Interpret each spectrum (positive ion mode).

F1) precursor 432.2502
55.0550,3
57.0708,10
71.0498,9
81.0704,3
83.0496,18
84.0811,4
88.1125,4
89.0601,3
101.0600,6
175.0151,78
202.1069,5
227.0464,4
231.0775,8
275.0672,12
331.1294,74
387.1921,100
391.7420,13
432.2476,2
Probably CAR 16:3, C23H39NO4, as [M+K]+. Another ion of the same compound would help confirm this. Confidence 0.71. RT = 0.8 min Collision energy 40.
Peak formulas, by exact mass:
  57.0708 C4H9+
  71.0498 C4H7O+
  83.0496 C5H7O+
  101.0600 C5H9O2+
  175.0151 C8H8KO2+
  202.1069 C9H16NO4+
  231.0775 C12H16KO2+
  275.0672 C13H16KO4+
  387.1921 C21H32KO4+ (C2H7N lost)
  432.2476 C23H39KNO4+ (precursor)

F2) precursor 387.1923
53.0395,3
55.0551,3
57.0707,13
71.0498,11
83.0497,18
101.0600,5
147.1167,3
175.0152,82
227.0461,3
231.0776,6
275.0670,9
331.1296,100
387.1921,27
Best ion formula, uncertain: C21H27N2O5+. Confidence 0.75. RT = 0.8 min Collision energy 40.
Peak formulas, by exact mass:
  57.0707 C4H9+
  71.0498 C4H7O+
  83.0497 C5H7O+
  101.0600 C5H9O2+
  231.0776 C12H11N2O3+
  275.0670 C13H11N2O5+
  331.1296 C17H19N2O5+ (C4H8 lost)
  387.1921 C21H27N2O5+ (precursor)

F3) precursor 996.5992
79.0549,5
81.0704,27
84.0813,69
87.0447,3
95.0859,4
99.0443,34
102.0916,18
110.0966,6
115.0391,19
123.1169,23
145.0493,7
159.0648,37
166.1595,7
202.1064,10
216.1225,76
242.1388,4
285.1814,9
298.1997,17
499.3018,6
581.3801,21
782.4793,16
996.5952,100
Fragments with one fitting formula: 166.1595 C11H20N+, 123.1169 C9H15+, 115.0391 C5H7O3+, 110.0966 C7H12N+, 95.0859 C7H11+, 84.0813 C5H10N+, 81.0704 C6H9+, 79.0549 C6H7+. Possible markers: 84.0813 (lysine or pipecolate immonium). RT = 0.8 min Collision energy 40.

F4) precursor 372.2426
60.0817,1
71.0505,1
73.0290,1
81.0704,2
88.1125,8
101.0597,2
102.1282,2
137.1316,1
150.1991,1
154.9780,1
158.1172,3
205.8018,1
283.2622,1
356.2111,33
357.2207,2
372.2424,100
Likely Gentian violet cation, CN(C)c1ccc(C(=C2C=CC(=[N+](C)C)C=C2)c2ccc(N(C)C)cc2)cc1 (C25H30N3, [M]+). Class: Benzene and substituted derivatives. Confidence 0.82. RT = 0.7 min Collision energy 40.
Peak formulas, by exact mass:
  81.0704 C6H9+
  88.1125 C5H14N+
  102.1282 C6H16N+
  356.2111 C24H26N3+ (CH4 lost)
  372.2424 C25H30N3+ (precursor)
Possible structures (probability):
  Gentian violet cation, CN(C)c1ccc(C(=C2C=CC(=[N+](C)C)C=C2)c2ccc(N(C)C)cc2)cc1 as [M]+, p=0.82
  methylrosaniline, CN(C)c1ccc(C(O)(c2ccc(N(C)C)cc2)c2ccc(N(C)C)cc2)cc1 as [M+H-H2O]+, p=0.06
  something else, p=0.12

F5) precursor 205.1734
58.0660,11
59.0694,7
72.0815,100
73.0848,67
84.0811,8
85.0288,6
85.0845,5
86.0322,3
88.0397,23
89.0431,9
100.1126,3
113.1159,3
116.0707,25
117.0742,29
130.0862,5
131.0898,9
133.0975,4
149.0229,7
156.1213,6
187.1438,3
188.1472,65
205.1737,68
Ion formula C9H22N3O2+; adduct and structure open. The selected precursor is its M+1 isotope peak. RT = 0.6 min Collision energy 40.

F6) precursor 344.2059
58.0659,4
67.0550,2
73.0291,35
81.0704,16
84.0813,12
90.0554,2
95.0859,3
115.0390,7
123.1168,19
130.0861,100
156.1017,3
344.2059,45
Ion C17H30NO6+, likely [M+H]+ of C17H29NO6; structure open. Confidence 0.71. RT = 0.7 min Collision energy 40.
Peak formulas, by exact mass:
  58.0659 C3H8N+
  73.0291 C3H5O2+
  81.0704 C6H9+
  84.0813 C5H10N+
  115.0390 C5H7O3+
  123.1168 C9H15+
  130.0861 C6H12NO2+
  344.2059 C17H30NO6+ (precursor)

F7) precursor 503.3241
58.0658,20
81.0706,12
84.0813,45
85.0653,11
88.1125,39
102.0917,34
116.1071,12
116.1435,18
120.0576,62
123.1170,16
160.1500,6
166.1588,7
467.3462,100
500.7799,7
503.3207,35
Fragments with one fitting formula: 166.1588 C11H20N+, 123.1170 C9H15+, 116.1435 C7H18N+, 88.1125 C5H14N+, 85.0653 C5H9O+, 84.0813 C5H10N+, 81.0706 C6H9+, 58.0658 C3H8N+. Possible markers: 84.0813 (lysine or pipecolate immonium). RT = 0.7 min Collision energy 40.

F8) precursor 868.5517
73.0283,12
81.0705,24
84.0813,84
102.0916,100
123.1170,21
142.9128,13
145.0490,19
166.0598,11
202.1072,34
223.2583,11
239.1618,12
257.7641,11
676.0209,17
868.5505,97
Fragments with one fitting formula: 123.1170 C9H15+, 84.0813 C5H10N+, 81.0705 C6H9+, 73.0283 C3H5O2+. Possible markers: 84.0813 (lysine or pipecolate immonium). RT = 0.6 min Collision energy 40.

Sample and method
Species: Mus musculus
Mass spectrometer: Thermo Q Exactive Plus Orbitrap
Study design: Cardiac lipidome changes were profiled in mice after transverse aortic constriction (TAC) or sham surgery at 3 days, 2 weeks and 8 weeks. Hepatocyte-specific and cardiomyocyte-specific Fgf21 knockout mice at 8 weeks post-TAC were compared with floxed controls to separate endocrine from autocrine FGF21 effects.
Sample metadata: method: positive ion mode, reversed phase C18; material: heart; time: 2 weeks post-surgery; genotype: Fgf21 floxed control (wild type); treatment: transverse aortic constriction
Project: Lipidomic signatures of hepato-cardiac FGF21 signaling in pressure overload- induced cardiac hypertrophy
